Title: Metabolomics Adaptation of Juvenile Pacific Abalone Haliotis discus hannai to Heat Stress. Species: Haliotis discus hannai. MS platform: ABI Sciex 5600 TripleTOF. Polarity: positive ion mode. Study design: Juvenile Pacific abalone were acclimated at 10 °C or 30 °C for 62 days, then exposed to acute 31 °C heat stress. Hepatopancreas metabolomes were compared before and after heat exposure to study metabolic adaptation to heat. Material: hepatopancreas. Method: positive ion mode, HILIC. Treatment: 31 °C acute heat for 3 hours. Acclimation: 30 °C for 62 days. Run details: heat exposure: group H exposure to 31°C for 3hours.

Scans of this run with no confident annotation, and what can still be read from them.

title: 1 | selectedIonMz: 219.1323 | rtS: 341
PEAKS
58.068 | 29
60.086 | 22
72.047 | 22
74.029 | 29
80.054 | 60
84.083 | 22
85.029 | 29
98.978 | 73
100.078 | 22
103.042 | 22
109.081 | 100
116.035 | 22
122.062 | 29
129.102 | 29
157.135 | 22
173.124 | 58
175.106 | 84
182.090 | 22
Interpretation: Ion formula probably C9H19N2O4+. Another ion of the same compound would help confirm this. Some main peaks are unassigned, so the spectrum may be mixed.

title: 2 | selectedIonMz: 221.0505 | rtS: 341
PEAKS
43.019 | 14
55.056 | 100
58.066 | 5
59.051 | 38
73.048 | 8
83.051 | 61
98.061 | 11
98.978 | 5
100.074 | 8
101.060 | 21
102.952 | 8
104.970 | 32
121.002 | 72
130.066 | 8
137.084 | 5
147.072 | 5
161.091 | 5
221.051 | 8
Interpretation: Fragments with one fitting formula: 130.066 C9H8N+, 83.051 C5H7O+, 59.051 C3H7O+, 55.056 C4H7+, 43.019 C2H3O+. No formula scored well. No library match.

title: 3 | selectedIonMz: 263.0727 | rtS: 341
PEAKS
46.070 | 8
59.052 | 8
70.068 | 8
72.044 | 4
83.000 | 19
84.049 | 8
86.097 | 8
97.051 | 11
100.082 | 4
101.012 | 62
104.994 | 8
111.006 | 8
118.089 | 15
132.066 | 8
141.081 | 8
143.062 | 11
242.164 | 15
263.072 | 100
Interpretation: Fragments with one fitting formula: 132.066 C5H10NO3+, 86.097 C5H12N+, 72.044 C3H6NO+. No formula scored well. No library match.

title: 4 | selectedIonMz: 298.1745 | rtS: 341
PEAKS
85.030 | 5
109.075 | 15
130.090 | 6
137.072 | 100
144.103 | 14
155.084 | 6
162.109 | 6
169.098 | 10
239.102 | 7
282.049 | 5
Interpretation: Ranked ion formulas (unconfirmed): C14H24N3O4+ 0.42. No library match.

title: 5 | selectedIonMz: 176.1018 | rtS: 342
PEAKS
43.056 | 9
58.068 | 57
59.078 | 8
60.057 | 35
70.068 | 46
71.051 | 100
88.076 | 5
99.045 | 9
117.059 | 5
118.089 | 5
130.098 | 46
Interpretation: Tentatively 5-Guanidino-2-hydroxypentanoic acid, N=C(N)NCCCC(O)C(=O)O (C6H13N3O3, [M+H]+).
Ranked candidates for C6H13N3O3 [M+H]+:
5-Guanidino-2-hydroxypentanoic acid, N=C(N)NCCCC(O)C(=O)O: 58%
other: 42%
Peaks:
71.051 C4H7O+
88.076 C4H10NO+ loss of C2H4N2O2
99.045 C5H7O2+ loss of CH7N3O
130.098 C5H12N3O+ loss of CH2O2

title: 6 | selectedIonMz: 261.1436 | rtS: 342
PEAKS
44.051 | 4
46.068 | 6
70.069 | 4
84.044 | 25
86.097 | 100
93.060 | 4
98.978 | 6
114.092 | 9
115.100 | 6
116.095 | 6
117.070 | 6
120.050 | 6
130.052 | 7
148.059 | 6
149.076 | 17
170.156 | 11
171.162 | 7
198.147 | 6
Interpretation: Likely formula C11H20N2O5 ([M+H]+, ion C11H21N2O5+). Likely class: Carboxylic acids and derivatives.
Ranked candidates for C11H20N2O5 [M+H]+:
CC(C)(C)C(N)C(=O)NC(CCC(=O)O)C(=O)O: 5%
gamma-Glu-Ile, CCC(C)C(NC(=O)CCC(N)C(=O)O)C(=O)O: 5%
Leu-Glu, CC(C)CC(N)C(=O)NC(CCC(=O)O)C(=O)O: 4%
other: 86%
Peaks:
44.051 C2H6N+
84.044 C4H6NO+
86.097 C5H12N+
114.092 C6H12NO+
117.070 C9H9+
130.052 C5H8NO3+
170.156 C10H20NO+ loss of CHNO4

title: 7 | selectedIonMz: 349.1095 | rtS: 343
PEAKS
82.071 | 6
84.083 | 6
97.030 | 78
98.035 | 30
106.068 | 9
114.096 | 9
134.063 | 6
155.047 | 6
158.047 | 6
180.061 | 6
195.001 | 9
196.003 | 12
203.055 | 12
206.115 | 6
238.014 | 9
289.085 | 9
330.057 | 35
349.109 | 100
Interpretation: Mass differences fit C6H10O4 to 203.055. Fragments with one fitting formula: 84.083 C5H10N+. No formula scored well. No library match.

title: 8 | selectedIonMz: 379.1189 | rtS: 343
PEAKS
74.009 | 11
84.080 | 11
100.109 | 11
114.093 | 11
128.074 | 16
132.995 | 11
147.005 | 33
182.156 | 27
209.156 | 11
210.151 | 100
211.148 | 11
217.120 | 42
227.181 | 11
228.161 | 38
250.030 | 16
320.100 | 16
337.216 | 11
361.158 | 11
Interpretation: Fragments with one fitting formula: 114.093 C6H12NO+, 84.080 C5H10N+. No formula scored well. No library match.
